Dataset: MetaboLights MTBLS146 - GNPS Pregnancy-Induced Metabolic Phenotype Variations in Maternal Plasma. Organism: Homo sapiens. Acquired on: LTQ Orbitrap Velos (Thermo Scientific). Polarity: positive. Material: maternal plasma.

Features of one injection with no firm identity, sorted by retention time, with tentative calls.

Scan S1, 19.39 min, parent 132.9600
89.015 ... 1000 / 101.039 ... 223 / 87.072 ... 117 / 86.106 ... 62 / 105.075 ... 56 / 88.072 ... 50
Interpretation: Likely inorganic or metal-containing ion. A better scan would help confirm this. Estimated probability 0.78.

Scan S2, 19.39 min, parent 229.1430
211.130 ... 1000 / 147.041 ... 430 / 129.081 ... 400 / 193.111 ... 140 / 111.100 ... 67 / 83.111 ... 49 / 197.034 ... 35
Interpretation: Tentative composition C12H21O4+. A better scan would help confirm this.

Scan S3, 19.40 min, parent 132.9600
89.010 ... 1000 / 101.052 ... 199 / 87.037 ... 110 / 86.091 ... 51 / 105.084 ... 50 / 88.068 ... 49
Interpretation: Likely inorganic or metal-containing ion. A better scan would help confirm this. Estimated probability 0.78.

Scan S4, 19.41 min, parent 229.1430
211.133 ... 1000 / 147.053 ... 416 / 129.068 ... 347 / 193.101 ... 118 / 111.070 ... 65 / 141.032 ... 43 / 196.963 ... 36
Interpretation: Tentative composition C12H21O4+. A better scan would help confirm this. Estimated probability 0.88.
Fragment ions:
211.133: C12H19O3+ loss of H2O

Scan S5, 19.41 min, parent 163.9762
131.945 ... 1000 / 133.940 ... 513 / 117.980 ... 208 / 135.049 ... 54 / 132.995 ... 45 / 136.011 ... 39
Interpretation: Likely inorganic or metal-containing ion. A better scan would help confirm this. Estimated probability 0.77.

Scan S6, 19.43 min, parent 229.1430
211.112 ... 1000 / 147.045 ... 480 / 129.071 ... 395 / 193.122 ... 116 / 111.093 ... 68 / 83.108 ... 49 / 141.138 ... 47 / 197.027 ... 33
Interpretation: Ion formula C12H21O4+; adduct and structure open. A better scan would help confirm this. Some main peaks are unassigned, so the spectrum may be mixed.

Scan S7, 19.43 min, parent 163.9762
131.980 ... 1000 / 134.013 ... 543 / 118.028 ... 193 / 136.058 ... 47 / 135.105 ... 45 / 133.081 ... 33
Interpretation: Likely inorganic or metal-containing ion. A better scan would help confirm this. Estimated probability 0.76.

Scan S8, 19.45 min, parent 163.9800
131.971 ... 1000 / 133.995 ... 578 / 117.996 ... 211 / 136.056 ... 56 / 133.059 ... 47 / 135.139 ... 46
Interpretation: Likely inorganic or metal-containing ion. A better scan would help confirm this. Estimated probability 0.78.
